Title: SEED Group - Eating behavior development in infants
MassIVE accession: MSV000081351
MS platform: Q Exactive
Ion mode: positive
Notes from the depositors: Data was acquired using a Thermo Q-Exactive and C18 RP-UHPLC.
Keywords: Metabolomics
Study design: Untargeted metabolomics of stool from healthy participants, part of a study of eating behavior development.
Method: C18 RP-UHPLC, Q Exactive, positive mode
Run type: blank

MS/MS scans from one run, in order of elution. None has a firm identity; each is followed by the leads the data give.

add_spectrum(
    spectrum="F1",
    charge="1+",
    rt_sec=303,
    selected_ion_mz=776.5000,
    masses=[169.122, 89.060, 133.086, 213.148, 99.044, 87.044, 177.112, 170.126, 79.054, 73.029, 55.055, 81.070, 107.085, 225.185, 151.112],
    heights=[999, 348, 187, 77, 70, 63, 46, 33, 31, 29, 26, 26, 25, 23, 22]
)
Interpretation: Tentatively O=C(CCCCCCCCCCC(=O)OCCOCCOCCOCCOCCOCCO)OCCOCCOCCOCCOCCOCCO or a related isomer (C36H70O16, [M+NH4]+).
Assigned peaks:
87.044 = C4H7O2+
89.060 = C4H9O2+
99.044 = C5H7O2+
169.122 = C10H17O2+
213.148 = C12H21O3+

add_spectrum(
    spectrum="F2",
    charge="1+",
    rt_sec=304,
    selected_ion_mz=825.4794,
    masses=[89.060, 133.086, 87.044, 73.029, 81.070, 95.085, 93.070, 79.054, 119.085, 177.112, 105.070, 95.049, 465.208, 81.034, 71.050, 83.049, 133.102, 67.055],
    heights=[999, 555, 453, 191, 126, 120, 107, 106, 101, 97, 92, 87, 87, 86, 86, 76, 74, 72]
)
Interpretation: By mass alone: 119.085 C9H11+, 105.070 C8H9+, 95.085 C7H11+, 95.049 C6H7O+, 93.070 C7H9+, 89.060 C4H9O2+, 87.044 C4H7O2+, 83.049 C5H7O+, 81.070 C6H9+, 81.034 C5H5O+, 79.054 C6H7+, 73.029 C3H5O2+, 71.050 C4H7O+, 67.055 C5H7+. Often a marker: 89.060 (polyethylene glycol unit); isomers are possible. No confident formula. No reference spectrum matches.

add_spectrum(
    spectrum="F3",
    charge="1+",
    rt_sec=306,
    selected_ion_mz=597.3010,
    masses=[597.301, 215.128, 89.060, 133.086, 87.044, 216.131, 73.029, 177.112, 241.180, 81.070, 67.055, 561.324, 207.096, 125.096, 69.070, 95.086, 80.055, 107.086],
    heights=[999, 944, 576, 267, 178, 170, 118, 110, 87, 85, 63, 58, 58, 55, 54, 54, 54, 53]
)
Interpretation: C26H51ClNaO11+; most likely C26H51ClO11 as [M+Na]+. No structure assigned. This ion alone may not settle the call.
Assigned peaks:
67.055 = C5H7+
69.070 = C5H9+
73.029 = C3H5O2+
81.070 = C6H9+
87.044 = C4H7O2+
89.060 = C4H9O2+
95.086 = C7H11+
107.086 = C8H11+
125.096 = C8H13O+
215.128 = C11H19O4+
241.180 = C14H25O3+
561.324 = C26H50NaO11+ (HCl lost)
597.301 = C26H51ClNaO11+ precursor

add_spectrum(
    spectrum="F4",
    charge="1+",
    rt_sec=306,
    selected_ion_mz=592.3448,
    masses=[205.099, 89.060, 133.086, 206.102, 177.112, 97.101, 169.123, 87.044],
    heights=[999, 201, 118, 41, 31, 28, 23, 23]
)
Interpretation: C26H55ClNO11+; most likely C26H51ClO11 as [M+NH4]+. No structure assigned. This scan alone may not settle the call.
Chance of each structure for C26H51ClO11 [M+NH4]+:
O=C(CCCCCCCCl)OCCOCCOCCOCCOCCOCCOCCOCCOCCO (in silico) 0.17
something else 0.83
Assigned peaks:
89.060 = C4H9O2+
205.099 = C10H18ClO2+

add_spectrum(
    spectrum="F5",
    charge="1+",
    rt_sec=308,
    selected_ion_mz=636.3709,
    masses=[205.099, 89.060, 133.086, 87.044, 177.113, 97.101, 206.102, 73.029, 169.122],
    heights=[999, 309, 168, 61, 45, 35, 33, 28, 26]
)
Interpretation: By mass alone: 89.060 C4H9O2+, 87.044 C4H7O2+. Often a marker: 89.060 (polyethylene glycol unit); isomers are possible. Formula candidates: C32H55NNaO10+ 0.15. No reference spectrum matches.

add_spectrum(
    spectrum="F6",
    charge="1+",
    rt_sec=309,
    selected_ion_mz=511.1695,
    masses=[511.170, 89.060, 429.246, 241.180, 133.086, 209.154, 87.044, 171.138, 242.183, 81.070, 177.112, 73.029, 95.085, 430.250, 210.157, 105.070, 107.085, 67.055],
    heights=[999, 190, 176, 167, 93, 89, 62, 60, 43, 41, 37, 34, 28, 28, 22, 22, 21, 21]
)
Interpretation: By mass alone: 171.138 C10H19O2+, 107.085 C8H11+, 105.070 C8H9+, 95.085 C7H11+, 89.060 C4H9O2+, 87.044 C4H7O2+, 81.070 C6H9+, 73.029 C3H5O2+, 67.055 C5H7+. Often a marker: 89.060 (polyethylene glycol unit); isomers are possible. No confident formula. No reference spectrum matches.

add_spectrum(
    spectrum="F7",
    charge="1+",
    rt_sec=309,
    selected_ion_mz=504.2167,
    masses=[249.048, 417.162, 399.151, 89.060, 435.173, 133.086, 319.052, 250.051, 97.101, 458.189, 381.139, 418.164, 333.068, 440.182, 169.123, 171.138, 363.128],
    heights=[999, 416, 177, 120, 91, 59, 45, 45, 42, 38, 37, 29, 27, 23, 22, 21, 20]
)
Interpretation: By mass alone: 89.060 C4H9O2+. Formula candidates: C25H34N3O6S+ 0.26. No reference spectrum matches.

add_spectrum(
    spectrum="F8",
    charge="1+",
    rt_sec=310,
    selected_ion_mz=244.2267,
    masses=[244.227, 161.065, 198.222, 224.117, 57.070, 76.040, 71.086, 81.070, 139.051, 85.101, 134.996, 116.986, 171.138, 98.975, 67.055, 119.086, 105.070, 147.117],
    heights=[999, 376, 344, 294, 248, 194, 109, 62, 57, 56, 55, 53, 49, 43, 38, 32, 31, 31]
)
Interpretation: Ion formula C14H30NO2+; adduct and structure open. Class: Carboxylic acids and derivatives.
Assigned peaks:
57.070 = C4H9+
67.055 = C5H7+
71.086 = C5H11+
76.040 = C2H6NO2+
81.070 = C6H9+
85.101 = C6H13+
105.070 = C8H9+
119.086 = C9H11+
171.138 = C10H19O2+ (C4H11N lost)
198.222 = C13H28N+ (CH2O2 lost)
244.227 = C14H30NO2+ precursor

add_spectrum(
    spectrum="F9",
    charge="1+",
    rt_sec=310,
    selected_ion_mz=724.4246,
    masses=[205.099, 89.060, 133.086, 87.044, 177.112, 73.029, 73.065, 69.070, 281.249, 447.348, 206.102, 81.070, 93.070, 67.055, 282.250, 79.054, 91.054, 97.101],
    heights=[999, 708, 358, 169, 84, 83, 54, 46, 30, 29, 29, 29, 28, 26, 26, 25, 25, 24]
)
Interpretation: By mass alone: 89.060 C4H9O2+, 87.044 C4H7O2+, 73.065 C4H9O+, 73.029 C3H5O2+. Often a marker: 89.060 (polyethylene glycol unit); isomers are possible. Formula candidates: C31H67NO15P+ 0.33; C36H63NNaO12+ 0.21. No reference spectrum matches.

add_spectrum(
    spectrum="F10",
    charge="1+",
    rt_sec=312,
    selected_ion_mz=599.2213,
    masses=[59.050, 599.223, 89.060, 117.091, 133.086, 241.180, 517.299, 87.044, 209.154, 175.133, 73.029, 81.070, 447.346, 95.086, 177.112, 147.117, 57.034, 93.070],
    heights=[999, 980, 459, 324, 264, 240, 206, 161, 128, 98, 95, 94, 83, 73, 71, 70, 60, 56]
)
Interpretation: By mass alone: 147.117 C11H15+, 117.091 C6H13O2+, 95.086 C7H11+, 93.070 C7H9+, 89.060 C4H9O2+, 87.044 C4H7O2+, 81.070 C6H9+, 73.029 C3H5O2+, 59.050 C3H7O+, 57.034 C3H5O+. Often a marker: 89.060 (polyethylene glycol unit); isomers are possible. No confident formula. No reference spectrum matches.

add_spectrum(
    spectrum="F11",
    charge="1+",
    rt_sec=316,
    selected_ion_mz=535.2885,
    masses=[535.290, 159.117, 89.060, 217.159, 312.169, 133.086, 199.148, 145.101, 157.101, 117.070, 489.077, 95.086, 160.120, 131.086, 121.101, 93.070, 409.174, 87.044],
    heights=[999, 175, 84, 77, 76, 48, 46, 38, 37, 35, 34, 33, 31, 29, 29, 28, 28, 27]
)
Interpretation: By mass alone: 159.117 C12H15+, 157.101 C12H13+, 145.101 C11H13+, 131.086 C10H11+, 121.101 C9H13+, 117.070 C9H9+, 95.086 C7H11+, 93.070 C7H9+, 89.060 C4H9O2+, 87.044 C4H7O2+. Often a marker: 89.060 (polyethylene glycol unit); isomers are possible. No confident formula. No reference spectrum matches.

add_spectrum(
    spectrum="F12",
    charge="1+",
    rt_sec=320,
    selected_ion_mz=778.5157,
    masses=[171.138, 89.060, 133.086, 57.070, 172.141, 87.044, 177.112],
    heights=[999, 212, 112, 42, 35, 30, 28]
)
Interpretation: Likely CCCCCCCC(=O)OCCOCCOCCOCCOCCOCCOCCOCCOCCOCCOCCOCCOCCOCCO (C36H72O16, [M+NH4]+). Class: Fatty Acyls.
Chance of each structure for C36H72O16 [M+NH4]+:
CCCCCCCC(=O)OCCOCCOCCOCCOCCOCCOCCOCCOCCOCCOCCOCCOCCOCCO 0.72
CCCCC(CC)C(=O)OCCOCCOCCOCCOCCOCCOCCOCCOCCOCCOCCOCCOCCOCCO 0.04
something else 0.24
Assigned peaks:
57.070 = C4H9+ (piece *CCCC)
89.060 = C4H9O2+ (piece *CCOCCO)
171.138 = C10H19O2+ (piece *CCOC(=O)CCCCCCC)

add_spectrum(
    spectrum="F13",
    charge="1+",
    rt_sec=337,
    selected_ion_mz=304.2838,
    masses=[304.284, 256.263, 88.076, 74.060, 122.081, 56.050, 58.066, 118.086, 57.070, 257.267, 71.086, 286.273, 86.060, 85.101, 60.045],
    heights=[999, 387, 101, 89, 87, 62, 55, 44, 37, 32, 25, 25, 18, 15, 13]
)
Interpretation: Tentatively N,N-bis(2-hydroxyethyl)tridecan-1-amine oxide, CCCCCCCCCCCCC[N+]([O-])(CCO)CCO or a related isomer (C17H37NO3, [M+H]+). Class: Organonitrogen compounds.
Chance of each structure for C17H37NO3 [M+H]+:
N,N-bis(2-hydroxyethyl)tridecan-1-amine oxide, CCCCCCCCCCCCC[N+]([O-])(CCO)CCO 0.56
something else 0.44
Assigned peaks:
56.050 = C3H6N+
57.070 = C4H9+
58.066 = C3H8N+
71.086 = C5H11+
74.060 = C3H8NO+
86.060 = C4H8NO+
88.076 = C4H10NO+
118.086 = C5H12NO2+
122.081 = C4H12NO3+
256.263 = C16H34NO+ (CH4O2 lost)
286.273 = C17H36NO2+ (H2O lost)
304.284 = C17H38NO3+ precursor

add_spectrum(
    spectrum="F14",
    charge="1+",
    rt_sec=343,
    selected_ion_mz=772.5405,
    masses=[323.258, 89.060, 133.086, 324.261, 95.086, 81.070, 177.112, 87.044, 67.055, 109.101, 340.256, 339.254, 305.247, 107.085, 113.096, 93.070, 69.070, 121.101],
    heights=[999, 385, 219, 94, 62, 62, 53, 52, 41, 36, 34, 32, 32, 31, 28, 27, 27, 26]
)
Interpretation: By mass alone: 95.086 C7H11+, 89.060 C4H9O2+, 87.044 C4H7O2+, 81.070 C6H9+. Often a marker: 89.060 (polyethylene glycol unit); isomers are possible. No confident formula. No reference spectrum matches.

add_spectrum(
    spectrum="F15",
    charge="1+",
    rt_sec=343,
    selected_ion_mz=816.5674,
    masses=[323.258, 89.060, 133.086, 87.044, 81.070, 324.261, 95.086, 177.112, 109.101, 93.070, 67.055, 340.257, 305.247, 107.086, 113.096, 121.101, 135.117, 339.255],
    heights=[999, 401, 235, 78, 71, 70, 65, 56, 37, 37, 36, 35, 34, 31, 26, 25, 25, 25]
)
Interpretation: By mass alone: 95.086 C7H11+, 89.060 C4H9O2+, 87.044 C4H7O2+, 81.070 C6H9+. Often a marker: 89.060 (polyethylene glycol unit); isomers are possible. No confident formula. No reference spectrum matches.

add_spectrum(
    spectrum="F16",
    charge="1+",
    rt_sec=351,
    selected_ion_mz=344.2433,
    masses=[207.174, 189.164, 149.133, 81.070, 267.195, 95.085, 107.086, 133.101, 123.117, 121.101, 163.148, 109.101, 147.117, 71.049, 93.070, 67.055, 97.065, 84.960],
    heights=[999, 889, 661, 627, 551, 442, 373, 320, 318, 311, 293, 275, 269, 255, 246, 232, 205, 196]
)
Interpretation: C18H34NO5+; most likely C18H30O5 as [M+NH4]+. No structure assigned.
Assigned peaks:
67.055 = C5H7+
71.049 = C4H7O+
81.070 = C6H9+
93.070 = C7H9+
95.085 = C7H11+
97.065 = C6H9O+
107.086 = C8H11+
109.101 = C8H13+
121.101 = C9H13+
123.117 = C9H15+
147.117 = C11H15+
149.133 = C11H17+
163.148 = C12H19+
189.164 = C14H21+
207.174 = C14H23O+
267.195 = C16H27O3+ (C2H7NO2 lost)

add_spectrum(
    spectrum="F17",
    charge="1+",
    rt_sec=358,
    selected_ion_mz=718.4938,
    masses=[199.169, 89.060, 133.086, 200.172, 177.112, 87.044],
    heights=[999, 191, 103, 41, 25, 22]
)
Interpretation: [M+NH4]+ of C34H68O14; best candidate, uncertain: CCCCCCCCCC(=O)OCCOCCOCCOCCOCCOCCOCCOCCOCCOCCOCCOCCO. Class: Fatty Acyls.
Chance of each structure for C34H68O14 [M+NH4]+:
CCCCCCCCCC(=O)OCCOCCOCCOCCOCCOCCOCCOCCOCCOCCOCCOCCO 0.62
something else 0.38
Assigned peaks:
89.060 = C4H9O2+
199.169 = C12H23O2+

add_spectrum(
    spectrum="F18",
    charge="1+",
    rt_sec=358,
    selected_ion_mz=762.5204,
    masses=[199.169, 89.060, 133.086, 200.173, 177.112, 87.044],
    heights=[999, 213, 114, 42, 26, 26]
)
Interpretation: Likely CCCCCCCCCC(=O)OCCOCCOCCOCCOCCOCCOCCOCCOCCOCCOCCOCCOCCO (C36H72O15, [M+NH4]+). Class: Fatty Acyls.
Chance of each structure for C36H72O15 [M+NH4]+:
CCCCCCCCCC(=O)OCCOCCOCCOCCOCCOCCOCCOCCOCCOCCOCCOCCOCCO 0.72
something else 0.28
Assigned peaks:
89.060 = C4H9O2+ (piece *CCOCCO)
199.169 = C12H23O2+ (piece *CCOC(=O)CCCCCCCCC)

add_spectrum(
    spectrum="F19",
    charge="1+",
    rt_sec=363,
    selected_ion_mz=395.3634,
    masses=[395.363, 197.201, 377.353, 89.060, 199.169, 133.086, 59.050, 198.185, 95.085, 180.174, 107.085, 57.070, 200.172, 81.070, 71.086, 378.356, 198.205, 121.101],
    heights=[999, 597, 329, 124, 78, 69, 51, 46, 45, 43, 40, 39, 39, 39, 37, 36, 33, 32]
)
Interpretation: Best ion formula, uncertain: C24H47N2O2+.
Assigned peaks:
57.070 = C4H9+
59.050 = C3H7O+
71.086 = C5H11+
81.070 = C6H9+
95.085 = C7H11+
107.085 = C8H11+
121.101 = C9H13+
180.174 = C12H22N+
197.201 = C12H25N2+
198.185 = C12H24NO+
199.169 = C12H23O2+
377.353 = C24H45N2O+ (H2O lost)
395.363 = C24H47N2O2+ precursor

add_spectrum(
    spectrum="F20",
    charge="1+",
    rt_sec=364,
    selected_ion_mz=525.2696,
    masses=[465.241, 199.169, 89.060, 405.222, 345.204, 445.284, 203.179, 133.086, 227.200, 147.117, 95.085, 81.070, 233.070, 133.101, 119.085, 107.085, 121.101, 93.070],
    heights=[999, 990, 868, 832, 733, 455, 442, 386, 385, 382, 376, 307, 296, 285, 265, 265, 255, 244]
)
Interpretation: By mass alone: 147.117 C11H15+, 121.101 C9H13+, 119.085 C9H11+, 107.085 C8H11+, 95.085 C7H11+, 93.070 C7H9+, 89.060 C4H9O2+, 81.070 C6H9+. Often a marker: 89.060 (polyethylene glycol unit); isomers are possible. No confident formula. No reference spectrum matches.

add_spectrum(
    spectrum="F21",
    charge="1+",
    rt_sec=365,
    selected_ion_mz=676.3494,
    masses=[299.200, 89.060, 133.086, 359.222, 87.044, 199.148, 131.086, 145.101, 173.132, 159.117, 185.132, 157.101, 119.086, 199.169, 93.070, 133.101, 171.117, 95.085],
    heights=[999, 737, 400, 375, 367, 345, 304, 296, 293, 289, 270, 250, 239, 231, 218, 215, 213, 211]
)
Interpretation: By mass alone: 173.132 C13H17+, 171.117 C13H15+, 159.117 C12H15+, 157.101 C12H13+, 145.101 C11H13+, 131.086 C10H11+, 119.086 C9H11+, 95.085 C7H11+, 93.070 C7H9+, 89.060 C4H9O2+, 87.044 C4H7O2+. Often a marker: 89.060 (polyethylene glycol unit); isomers are possible. Formula candidates: C39H50NO9+ 0.14. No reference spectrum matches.

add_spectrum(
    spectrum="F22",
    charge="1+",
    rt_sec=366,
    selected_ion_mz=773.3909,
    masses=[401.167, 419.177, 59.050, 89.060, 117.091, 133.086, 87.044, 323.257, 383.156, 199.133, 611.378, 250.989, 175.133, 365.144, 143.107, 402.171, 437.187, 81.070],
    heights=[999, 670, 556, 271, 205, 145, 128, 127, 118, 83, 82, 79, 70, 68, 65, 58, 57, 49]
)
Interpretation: By mass alone: 143.107 C8H15O2+, 117.091 C6H13O2+, 89.060 C4H9O2+, 87.044 C4H7O2+, 59.050 C3H7O+. Often a marker: 89.060 (polyethylene glycol unit); isomers are possible. No confident formula. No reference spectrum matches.

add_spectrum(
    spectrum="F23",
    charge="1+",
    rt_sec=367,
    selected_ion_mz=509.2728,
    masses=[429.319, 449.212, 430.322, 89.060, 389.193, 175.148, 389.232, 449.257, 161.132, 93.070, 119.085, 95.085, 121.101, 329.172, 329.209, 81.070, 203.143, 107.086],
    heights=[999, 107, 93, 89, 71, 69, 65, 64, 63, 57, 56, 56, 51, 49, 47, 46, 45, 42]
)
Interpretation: By mass alone: 161.132 C12H17+, 121.101 C9H13+, 119.085 C9H11+, 95.085 C7H11+, 93.070 C7H9+, 89.060 C4H9O2+. No confident formula. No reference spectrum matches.

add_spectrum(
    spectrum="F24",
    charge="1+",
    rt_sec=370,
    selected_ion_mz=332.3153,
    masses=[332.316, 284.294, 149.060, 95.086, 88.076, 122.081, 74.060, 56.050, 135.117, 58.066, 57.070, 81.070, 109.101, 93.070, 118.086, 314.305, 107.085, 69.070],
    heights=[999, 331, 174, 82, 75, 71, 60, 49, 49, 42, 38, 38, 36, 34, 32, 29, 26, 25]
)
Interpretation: Best ion formula, uncertain: C19H42NO3+.
Chance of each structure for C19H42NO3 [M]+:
CCCCCCCCCCCCCCC[N+](O)(CCO)CCO (in silico) 0.14
something else 0.86
Assigned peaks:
56.050 = C3H6N+
57.070 = C4H9+
58.066 = C3H8N+
69.070 = C5H9+
74.060 = C3H8NO+
81.070 = C6H9+
88.076 = C4H10NO+
93.070 = C7H9+
95.086 = C7H11+
107.085 = C8H11+
109.101 = C8H13+
118.086 = C5H12NO2+
122.081 = C4H12NO3+
135.117 = C10H15+
284.294 = C18H38NO+ (CH4O2 lost)
314.305 = C19H40NO2+ (H2O lost)
332.316 = C19H42NO3+ precursor

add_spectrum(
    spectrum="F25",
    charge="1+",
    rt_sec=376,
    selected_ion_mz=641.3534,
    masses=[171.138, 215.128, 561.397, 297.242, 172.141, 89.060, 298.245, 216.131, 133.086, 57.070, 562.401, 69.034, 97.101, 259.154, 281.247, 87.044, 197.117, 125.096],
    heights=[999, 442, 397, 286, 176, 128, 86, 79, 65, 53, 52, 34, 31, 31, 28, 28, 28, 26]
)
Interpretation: Losses from the precursor: SO3 to 561.397. By mass alone: 89.060 C4H9O2+, 57.070 C4H9+. No confident formula. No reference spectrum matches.
